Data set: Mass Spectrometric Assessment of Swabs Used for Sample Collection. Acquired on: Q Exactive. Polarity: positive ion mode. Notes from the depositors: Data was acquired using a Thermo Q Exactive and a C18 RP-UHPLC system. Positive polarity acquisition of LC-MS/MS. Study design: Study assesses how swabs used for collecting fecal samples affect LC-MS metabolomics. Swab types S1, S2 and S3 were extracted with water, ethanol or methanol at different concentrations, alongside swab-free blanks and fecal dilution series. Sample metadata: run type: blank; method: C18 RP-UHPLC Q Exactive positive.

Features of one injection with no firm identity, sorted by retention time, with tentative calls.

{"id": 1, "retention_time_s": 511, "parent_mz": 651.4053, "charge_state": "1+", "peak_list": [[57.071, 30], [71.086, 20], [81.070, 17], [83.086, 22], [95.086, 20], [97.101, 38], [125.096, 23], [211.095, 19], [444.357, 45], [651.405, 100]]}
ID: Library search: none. Ranked ion formulas (unconfirmed): C34H60NaO10+, score 0.11. By mass alone: 97.101 C7H13+, 95.086 C7H11+, 83.086 C6H11+, 71.086 C5H11+, 57.071 C4H9+.

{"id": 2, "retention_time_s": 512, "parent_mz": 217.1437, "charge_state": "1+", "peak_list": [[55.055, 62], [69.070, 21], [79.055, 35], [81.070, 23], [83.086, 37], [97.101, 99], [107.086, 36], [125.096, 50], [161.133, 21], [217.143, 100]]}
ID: Tentatively the lipid MG 8:0;O (C11H22O5, [M+H-H2O]+). Estimated probability 0.76.

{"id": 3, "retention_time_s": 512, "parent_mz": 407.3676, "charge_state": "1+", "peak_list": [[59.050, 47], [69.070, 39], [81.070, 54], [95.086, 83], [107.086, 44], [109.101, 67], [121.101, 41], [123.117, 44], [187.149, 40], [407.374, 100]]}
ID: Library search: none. Ranked ion formulas (unconfirmed): C30H47+, score 0.86. By mass alone: 109.101 C8H13+, 107.086 C8H11+, 95.086 C7H11+, 81.070 C6H9+.

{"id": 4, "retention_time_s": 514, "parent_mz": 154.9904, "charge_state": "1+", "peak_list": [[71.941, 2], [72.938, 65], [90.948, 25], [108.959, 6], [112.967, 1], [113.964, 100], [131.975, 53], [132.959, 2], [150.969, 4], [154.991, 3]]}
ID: Likely inorganic or metal-containing ion. Estimated probability 0.80.

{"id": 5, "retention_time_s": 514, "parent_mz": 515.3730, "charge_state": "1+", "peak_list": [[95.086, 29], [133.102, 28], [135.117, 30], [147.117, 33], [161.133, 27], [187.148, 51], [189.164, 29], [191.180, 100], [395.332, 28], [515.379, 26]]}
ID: C32H51O5+; most likely C32H50O5 as [M+H]+. No structure assigned. Estimated probability 0.87.
Possible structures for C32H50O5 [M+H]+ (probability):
- 0.13 COC(=O)C12CCC(C(C)=O)C1C1CCC3C4(C)CCC(OC(C)=O)C(C)(C)C4CCC3(C)C1(C)CC2
- 0.87 other

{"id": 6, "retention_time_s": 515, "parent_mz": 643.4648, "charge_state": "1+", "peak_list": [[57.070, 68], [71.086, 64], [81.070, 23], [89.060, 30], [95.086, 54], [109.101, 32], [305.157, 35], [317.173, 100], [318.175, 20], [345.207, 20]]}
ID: Tentative composition C32H67O12+. A better scan would help confirm this. Estimated probability 0.60.
Possible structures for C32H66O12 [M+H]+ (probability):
- 0.26 CCCCCCCCCCOCCOCCOCCOCCOCCOCCOCCOCCOCCOCCOCCO
- 0.74 other

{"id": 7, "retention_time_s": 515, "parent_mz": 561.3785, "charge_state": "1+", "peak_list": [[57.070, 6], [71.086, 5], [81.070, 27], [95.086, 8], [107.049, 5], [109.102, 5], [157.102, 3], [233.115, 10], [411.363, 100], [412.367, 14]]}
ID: Peaks explained: 411.363 C29H47O+, 95.086 C7H11+, 81.070 C6H9+, 57.070 C4H9+. Tentative composition C33H53O7+. Estimated probability 0.54.
Possible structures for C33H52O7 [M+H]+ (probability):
- 0.13 CCC(CCC(C)C1CCC2C3C(=O)C=C4CC(OC(=O)C(O)C(O)C(=O)O)CCC4(C)C3CCC12C)C(C)C (in silico)
- 0.87 other

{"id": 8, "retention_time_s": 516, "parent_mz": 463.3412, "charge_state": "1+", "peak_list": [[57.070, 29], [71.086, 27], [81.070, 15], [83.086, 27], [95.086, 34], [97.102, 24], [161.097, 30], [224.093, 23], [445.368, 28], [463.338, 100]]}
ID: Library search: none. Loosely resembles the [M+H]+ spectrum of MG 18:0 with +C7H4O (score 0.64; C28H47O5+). Ranked ion formulas (unconfirmed): C28H47O5+, score 0.69. By mass alone: 97.102 C7H13+, 95.086 C7H11+, 83.086 C6H11+, 71.086 C5H11+, 57.070 C4H9+.

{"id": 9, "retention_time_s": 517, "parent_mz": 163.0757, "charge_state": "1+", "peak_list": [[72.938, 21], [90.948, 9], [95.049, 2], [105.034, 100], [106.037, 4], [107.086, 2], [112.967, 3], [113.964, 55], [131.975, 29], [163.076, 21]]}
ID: The ion is C10H11O2+.

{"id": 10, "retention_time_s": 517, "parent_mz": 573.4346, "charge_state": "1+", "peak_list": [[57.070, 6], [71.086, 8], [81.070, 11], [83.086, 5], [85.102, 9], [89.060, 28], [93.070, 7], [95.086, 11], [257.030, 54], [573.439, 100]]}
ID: Tentative composition C32H61O8+. Estimated probability 0.56.

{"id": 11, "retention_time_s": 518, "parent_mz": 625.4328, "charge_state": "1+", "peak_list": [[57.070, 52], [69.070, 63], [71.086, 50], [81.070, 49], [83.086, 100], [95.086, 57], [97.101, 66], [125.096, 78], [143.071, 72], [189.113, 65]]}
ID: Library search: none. Ranked ion formulas (unconfirmed): C35H61O9+, score 0.47. By mass alone: 143.071 C7H11O3+, 97.101 C7H13+, 95.086 C7H11+, 83.086 C6H11+, 69.070 C5H9+.

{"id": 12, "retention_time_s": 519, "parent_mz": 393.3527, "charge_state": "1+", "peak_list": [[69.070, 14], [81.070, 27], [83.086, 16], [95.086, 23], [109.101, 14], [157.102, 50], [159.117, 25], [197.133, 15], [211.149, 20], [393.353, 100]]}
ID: C29H45+; most likely C29H48O2 as [M+H-2H2O]+. No structure assigned. A better scan would help confirm this. Estimated probability 0.70.

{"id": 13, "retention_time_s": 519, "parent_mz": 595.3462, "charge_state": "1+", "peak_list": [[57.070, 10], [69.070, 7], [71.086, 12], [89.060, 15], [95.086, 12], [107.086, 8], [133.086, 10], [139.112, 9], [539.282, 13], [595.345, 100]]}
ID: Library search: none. Ranked ion formulas (unconfirmed): C30H52NaO10+, score 0.09. Precursor loses C4H8 to 539.282. By mass alone: 107.086 C8H11+, 95.086 C7H11+, 89.060 C4H9O2+, 71.086 C5H11+, 57.070 C4H9+. Commonly read as 89.060 (polyethylene glycol unit), though other structures fit.

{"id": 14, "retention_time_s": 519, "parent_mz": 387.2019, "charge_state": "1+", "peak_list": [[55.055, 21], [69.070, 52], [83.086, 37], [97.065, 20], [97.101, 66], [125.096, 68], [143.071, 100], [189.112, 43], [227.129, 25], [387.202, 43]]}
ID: C19H31O8+; most likely C19H30O8 as [M+H]+. No structure assigned. Estimated probability 0.77.

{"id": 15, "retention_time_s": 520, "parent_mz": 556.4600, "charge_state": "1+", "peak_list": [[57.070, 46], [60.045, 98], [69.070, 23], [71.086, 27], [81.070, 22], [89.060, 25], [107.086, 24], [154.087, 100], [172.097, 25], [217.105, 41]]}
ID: Tentative composition C32H62NO6+. A better scan would help confirm this. Estimated probability 0.79.

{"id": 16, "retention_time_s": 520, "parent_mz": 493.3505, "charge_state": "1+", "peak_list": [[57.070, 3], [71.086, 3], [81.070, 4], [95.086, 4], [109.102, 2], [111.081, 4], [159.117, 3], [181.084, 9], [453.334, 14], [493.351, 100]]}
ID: C27H50NaO6+; most likely C27H50O6 as [M+Na]+. No structure assigned. Estimated probability 0.73.

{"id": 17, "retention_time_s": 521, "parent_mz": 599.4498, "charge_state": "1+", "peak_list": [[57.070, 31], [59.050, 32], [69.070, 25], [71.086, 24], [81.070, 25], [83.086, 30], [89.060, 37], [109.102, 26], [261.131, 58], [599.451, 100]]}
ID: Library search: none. Ranked ion formulas (unconfirmed): C32H64NaO8+, score 0.21. By mass alone: 109.102 C8H13+, 89.060 C4H9O2+, 83.086 C6H11+, 59.050 C3H7O+, 57.070 C4H9+. Commonly read as 89.060 (polyethylene glycol unit), though other structures fit.

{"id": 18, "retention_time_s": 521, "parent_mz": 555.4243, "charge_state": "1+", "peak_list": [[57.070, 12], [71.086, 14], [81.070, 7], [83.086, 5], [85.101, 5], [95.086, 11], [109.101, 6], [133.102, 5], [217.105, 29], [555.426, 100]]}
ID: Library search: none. Formula: undetermined. By mass alone: 109.101 C8H13+, 95.086 C7H11+, 81.070 C6H9+, 71.086 C5H11+, 57.070 C4H9+.

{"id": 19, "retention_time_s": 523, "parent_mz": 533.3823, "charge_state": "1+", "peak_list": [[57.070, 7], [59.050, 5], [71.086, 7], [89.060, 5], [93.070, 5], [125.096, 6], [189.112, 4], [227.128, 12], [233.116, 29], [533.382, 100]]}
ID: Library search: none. Formula: undetermined. By mass alone: 93.070 C7H9+, 89.060 C4H9O2+, 71.086 C5H11+, 59.050 C3H7O+, 57.070 C4H9+. Commonly read as 89.060 (polyethylene glycol unit), though other structures fit.

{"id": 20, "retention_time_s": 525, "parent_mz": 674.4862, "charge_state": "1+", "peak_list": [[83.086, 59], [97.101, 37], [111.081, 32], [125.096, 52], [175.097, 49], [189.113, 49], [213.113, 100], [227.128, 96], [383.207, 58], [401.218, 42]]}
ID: Tentative composition C36H68NO10+.

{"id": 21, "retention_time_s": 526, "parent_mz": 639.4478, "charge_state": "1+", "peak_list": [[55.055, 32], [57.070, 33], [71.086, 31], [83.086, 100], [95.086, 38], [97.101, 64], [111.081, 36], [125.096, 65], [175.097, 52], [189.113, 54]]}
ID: Tentative composition C36H63O9+.

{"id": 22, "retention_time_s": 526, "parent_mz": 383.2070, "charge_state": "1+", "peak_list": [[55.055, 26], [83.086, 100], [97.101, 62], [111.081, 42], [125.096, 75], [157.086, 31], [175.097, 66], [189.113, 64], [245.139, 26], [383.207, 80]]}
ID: Tentative composition C20H31O7+. A better scan would help confirm this. Estimated probability 0.79.

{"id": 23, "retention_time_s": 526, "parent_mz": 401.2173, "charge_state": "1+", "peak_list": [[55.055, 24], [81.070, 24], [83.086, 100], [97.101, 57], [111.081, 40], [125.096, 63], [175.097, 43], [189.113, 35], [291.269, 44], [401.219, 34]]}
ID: Tentative composition C20H33O8+. Estimated probability 0.70.

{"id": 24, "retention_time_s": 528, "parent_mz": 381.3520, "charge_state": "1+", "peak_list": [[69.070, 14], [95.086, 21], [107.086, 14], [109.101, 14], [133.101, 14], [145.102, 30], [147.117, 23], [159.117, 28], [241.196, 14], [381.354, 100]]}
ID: C28H45+; most likely C28H48O2 as [M+H-2H2O]+. No structure assigned. Likely class: Steroids and steroid derivatives. Estimated probability 0.83.

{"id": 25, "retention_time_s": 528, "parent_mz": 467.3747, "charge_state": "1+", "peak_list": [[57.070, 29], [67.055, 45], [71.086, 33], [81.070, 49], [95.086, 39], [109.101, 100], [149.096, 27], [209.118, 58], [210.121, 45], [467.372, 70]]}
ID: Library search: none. Ranked ion formulas (unconfirmed): C28H51O5+, score 0.37. By mass alone: 109.101 C8H13+, 95.086 C7H11+, 81.070 C6H9+, 71.086 C5H11+, 67.055 C5H7+.

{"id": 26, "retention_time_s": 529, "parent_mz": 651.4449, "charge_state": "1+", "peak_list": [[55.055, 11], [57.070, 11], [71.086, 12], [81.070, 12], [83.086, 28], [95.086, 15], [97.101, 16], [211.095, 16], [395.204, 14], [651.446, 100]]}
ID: Tentative composition C35H64NaO9+.

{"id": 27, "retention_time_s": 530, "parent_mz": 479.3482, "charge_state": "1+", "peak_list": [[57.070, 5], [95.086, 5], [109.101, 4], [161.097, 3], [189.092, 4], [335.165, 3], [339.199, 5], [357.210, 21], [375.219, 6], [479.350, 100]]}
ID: Tentative composition C30H48NaO3+. A better scan would help confirm this.

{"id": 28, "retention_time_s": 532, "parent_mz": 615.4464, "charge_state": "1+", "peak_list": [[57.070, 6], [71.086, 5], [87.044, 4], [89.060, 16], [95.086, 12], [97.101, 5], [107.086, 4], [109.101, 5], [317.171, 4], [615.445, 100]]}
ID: Tentative composition C32H64NaO9+. Another ion of the same compound would help confirm this. Estimated probability 0.59.

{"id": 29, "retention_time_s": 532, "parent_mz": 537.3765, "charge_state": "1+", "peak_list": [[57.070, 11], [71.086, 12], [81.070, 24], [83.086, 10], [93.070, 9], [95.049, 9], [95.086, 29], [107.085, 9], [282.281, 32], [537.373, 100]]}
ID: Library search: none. Formula: undetermined. By mass alone: 95.086 C7H11+, 83.086 C6H11+, 81.070 C6H9+, 71.086 C5H11+, 57.070 C4H9+.

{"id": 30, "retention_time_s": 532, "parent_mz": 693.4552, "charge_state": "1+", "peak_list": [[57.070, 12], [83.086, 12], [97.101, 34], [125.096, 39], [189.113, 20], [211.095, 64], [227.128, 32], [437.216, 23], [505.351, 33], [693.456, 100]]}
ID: Tentative composition C37H66NaO10+.
